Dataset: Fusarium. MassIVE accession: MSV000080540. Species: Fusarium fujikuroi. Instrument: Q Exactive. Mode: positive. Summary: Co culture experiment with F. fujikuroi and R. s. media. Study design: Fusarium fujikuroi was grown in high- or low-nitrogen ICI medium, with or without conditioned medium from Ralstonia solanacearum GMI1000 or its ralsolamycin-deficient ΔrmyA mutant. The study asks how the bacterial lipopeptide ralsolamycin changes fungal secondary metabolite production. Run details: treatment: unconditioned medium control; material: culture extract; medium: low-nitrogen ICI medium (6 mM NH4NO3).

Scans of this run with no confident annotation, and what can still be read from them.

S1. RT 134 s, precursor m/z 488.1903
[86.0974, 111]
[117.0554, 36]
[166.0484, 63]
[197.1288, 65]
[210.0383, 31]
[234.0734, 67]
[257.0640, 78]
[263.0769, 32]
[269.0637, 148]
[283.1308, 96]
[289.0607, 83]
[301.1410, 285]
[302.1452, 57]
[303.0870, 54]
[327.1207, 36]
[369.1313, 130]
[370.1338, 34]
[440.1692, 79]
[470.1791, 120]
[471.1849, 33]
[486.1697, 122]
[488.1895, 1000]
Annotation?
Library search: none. No formula scored well. Small ions: 117.0554 C5H9O3+, 86.0974 C5H12N+. Often a marker: 86.0974 (leucine or isoleucine immonium); isomers are possible.

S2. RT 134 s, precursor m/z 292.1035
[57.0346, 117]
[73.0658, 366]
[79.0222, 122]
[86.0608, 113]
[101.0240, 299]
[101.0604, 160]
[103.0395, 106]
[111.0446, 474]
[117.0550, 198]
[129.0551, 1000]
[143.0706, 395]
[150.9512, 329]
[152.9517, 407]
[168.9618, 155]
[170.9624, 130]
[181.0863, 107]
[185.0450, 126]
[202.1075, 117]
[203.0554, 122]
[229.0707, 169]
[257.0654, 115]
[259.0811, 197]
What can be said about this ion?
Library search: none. No formula scored well. Small ions: 117.0550 C5H9O3+, 101.0240 C4H5O3+, 73.0658 C4H9O+.

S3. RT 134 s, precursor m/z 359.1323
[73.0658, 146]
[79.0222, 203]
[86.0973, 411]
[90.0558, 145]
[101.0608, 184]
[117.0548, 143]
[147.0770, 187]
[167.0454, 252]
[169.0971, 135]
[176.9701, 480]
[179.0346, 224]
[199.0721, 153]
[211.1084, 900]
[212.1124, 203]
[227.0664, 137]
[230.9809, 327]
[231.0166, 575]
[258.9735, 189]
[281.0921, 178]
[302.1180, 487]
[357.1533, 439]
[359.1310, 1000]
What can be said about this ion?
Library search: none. No formula scored well. Small ions: 147.0770 C5H11N2O3+, 101.0608 C5H9O2+, 86.0973 C5H12N+. Often a marker: 86.0973 (leucine or isoleucine immonium); isomers are possible.

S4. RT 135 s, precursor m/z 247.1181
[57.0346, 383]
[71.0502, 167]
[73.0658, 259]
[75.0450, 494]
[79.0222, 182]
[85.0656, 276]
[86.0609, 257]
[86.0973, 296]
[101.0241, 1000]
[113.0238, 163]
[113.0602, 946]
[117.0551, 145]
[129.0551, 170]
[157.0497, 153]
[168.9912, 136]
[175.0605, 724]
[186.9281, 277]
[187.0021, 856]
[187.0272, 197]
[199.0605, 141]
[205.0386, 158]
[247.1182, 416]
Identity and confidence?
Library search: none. No formula scored well. Precursor loses C6H10O5 to 85.0656. Small ions: 101.0241 C4H5O3+, 75.0450 C3H7O2+, 57.0346 C3H5O+.

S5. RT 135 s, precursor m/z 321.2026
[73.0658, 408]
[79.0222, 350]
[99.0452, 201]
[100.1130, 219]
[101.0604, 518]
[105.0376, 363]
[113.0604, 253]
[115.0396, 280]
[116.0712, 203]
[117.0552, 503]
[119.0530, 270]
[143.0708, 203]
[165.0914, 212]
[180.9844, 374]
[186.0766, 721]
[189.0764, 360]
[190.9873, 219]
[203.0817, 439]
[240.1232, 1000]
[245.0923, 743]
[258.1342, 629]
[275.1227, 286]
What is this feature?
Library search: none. No formula scored well. Small ions: 117.0552 C5H9O3+, 101.0604 C5H9O2+, 73.0658 C4H9O+.

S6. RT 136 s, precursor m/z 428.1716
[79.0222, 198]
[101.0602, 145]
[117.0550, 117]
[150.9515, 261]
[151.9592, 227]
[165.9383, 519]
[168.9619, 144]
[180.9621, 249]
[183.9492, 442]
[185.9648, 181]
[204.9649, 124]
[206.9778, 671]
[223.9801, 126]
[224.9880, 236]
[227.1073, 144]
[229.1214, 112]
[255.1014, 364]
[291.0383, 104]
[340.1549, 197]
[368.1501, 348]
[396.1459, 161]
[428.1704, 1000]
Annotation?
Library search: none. No formula scored well. Precursor loses CH4O to 396.1459. Small ions: 117.0550 C5H9O3+, 101.0602 C5H9O2+.

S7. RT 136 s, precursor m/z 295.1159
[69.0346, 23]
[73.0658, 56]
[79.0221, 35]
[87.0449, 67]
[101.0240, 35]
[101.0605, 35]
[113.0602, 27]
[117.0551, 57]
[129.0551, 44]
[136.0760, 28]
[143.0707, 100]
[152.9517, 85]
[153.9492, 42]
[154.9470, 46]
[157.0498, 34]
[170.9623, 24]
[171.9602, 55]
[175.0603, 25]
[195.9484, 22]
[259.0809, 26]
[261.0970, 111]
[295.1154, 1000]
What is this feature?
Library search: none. No formula scored well. Small ions: 117.0551 C5H9O3+, 87.0449 C4H7O2+, 73.0658 C4H9O+.

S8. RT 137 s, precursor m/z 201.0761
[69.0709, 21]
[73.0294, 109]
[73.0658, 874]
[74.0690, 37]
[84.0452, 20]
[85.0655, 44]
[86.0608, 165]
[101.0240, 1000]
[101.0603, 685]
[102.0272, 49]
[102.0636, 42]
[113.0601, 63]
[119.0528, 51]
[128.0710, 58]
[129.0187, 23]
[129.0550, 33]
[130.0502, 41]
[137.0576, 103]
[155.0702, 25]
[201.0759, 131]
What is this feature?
Best ion formula, uncertain: C9H13O5+. A better scan would help confirm this.

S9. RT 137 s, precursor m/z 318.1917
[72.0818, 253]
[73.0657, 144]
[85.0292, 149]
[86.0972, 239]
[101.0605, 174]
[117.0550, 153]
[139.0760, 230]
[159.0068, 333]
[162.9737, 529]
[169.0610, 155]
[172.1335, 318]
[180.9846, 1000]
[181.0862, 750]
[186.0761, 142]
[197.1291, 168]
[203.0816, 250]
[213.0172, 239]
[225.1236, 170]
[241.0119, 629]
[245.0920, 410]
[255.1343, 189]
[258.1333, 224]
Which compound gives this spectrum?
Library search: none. No formula scored well. Precursor loses C6H10O4 to 172.1335. Small ions: 101.0605 C5H9O2+, 86.0972 C5H12N+, 72.0818 C4H10N+. Often a marker: 86.0972 (leucine or isoleucine immonium); isomers are possible.

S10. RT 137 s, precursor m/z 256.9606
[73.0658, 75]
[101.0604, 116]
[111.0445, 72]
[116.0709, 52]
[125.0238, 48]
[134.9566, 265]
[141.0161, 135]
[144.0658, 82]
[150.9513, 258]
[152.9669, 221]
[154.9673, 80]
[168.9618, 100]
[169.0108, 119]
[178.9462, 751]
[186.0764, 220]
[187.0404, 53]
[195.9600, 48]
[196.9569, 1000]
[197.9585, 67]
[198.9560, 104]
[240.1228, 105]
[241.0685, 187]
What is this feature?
Likely inorganic or metal-containing ion.

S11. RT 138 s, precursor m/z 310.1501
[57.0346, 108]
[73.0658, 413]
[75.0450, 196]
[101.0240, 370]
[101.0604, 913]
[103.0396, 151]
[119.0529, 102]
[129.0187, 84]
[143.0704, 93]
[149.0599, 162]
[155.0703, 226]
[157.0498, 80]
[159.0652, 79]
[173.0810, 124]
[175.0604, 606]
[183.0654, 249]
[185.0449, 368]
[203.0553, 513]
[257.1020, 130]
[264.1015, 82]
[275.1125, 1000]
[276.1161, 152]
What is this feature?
C12H24NO8+; most likely C12H20O8 as [M+NH4]+. No structure assigned.

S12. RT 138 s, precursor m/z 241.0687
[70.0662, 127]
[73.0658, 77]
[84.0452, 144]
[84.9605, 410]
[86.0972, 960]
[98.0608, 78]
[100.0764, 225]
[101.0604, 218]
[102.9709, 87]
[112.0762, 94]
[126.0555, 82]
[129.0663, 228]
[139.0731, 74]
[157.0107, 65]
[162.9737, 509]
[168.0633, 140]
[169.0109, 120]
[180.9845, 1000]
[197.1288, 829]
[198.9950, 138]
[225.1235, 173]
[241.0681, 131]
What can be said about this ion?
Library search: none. No formula scored well. Small ions: 129.0663 C5H9N2O2+, 101.0604 C5H9O2+, 84.0452 C4H6NO+.

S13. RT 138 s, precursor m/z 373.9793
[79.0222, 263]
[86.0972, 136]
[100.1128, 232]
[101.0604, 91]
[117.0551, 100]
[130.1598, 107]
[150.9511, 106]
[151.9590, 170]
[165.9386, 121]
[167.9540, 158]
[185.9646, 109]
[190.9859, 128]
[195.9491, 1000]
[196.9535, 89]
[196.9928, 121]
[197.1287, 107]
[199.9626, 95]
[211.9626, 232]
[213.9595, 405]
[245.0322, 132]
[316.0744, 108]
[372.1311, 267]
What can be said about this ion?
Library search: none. No formula scored well. Small ions: 130.1598 C8H20N+, 100.1128 C6H14N+, 86.0972 C5H12N+.

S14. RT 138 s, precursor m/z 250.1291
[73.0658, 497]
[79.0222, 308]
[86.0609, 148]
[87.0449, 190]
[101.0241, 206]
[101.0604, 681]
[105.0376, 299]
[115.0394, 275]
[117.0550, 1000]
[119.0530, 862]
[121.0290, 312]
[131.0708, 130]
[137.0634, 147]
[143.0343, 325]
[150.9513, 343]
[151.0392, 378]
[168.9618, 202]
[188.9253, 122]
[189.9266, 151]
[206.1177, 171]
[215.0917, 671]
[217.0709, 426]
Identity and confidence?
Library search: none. No formula scored well. Precursor loses H2O + NH3 to 215.0917. Small ions: 117.0550 C5H9O3+, 101.0604 C5H9O2+, 73.0658 C4H9O+.

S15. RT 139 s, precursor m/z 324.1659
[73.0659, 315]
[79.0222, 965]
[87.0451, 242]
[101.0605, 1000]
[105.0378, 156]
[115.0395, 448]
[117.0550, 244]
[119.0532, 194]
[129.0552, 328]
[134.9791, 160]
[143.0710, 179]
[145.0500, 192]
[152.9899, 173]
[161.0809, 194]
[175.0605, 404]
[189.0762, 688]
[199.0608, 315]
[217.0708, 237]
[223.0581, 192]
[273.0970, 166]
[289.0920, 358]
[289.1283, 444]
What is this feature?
C13H26NO8+; most likely C13H22O8 as [M+NH4]+. No structure assigned. A better scan would help confirm this.

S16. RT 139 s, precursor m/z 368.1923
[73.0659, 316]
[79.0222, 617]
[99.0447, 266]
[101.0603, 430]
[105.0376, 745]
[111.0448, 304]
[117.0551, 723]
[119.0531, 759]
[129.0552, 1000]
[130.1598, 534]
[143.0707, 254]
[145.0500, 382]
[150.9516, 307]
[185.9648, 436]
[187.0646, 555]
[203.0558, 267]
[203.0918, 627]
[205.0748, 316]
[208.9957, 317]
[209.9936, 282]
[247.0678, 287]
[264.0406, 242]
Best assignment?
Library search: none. No formula scored well. Small ions: 130.1598 C8H20N+, 117.0551 C5H9O3+, 101.0603 C5H9O2+.

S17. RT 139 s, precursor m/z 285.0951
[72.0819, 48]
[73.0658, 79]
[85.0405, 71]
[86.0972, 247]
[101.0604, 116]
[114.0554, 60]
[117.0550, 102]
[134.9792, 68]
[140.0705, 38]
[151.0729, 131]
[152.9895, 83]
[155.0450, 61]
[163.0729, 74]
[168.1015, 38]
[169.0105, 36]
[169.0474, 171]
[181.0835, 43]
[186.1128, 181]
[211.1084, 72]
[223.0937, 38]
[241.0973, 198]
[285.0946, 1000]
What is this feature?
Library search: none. No formula scored well. Small ions: 117.0550 C5H9O3+, 101.0604 C5H9O2+, 73.0658 C4H9O+.

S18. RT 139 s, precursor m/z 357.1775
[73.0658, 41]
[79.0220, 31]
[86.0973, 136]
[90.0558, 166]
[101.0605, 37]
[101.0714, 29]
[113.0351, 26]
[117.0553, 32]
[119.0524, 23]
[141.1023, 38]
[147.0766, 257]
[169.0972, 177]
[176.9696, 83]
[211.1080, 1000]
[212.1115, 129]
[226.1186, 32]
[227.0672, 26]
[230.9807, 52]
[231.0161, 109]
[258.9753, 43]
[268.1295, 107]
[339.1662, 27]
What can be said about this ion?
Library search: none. Formula candidates: C13H30N2O7P+ 0.16; C15H25N4O6+ 0.15. Small ions: 147.0766 C5H11N2O3+, 90.0558 C3H8NO2+, 86.0973 C5H12N+.

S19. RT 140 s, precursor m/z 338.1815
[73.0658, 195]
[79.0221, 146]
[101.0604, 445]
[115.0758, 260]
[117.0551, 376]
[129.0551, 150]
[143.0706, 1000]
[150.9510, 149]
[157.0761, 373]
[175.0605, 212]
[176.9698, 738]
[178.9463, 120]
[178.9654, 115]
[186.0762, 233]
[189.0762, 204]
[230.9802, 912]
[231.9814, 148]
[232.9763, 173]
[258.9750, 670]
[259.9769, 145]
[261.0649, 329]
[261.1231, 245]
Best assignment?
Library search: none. No formula scored well. Small ions: 157.0761 C10H9N2+, 117.0551 C5H9O3+, 101.0604 C5H9O2+.

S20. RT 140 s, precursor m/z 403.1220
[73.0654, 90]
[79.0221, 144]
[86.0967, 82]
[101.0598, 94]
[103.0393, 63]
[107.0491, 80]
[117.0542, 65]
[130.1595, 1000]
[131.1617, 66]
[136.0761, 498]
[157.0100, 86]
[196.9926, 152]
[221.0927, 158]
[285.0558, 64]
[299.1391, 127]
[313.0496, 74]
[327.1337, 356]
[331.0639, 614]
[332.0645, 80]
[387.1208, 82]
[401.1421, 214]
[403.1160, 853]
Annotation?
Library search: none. Formula candidates: C21H21ClFN2O3+ 0.14. Small ions: 130.1595 C8H20N+, 86.0967 C5H12N+, 73.0654 C4H9O+.

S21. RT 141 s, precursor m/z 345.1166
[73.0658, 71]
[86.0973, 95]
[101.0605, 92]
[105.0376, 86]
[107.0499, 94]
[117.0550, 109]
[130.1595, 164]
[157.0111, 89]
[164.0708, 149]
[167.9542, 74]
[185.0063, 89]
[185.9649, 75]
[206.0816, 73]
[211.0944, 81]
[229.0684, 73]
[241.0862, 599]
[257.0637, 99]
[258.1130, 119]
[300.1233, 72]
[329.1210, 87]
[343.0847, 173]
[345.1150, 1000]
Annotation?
Reads as calcium adduct ion (CaC13H25N2O4S+).

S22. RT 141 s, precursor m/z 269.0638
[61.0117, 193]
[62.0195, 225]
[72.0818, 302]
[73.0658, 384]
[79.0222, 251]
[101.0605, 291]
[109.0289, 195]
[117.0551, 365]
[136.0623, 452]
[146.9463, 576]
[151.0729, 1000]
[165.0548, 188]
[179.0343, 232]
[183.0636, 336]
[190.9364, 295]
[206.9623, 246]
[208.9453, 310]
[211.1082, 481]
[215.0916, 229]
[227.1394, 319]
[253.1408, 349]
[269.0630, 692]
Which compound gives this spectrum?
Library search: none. No formula scored well. Precursor loses C3H2O3 to 183.0636. Small ions: 117.0551 C5H9O3+, 101.0605 C5H9O2+, 73.0658 C4H9O+.
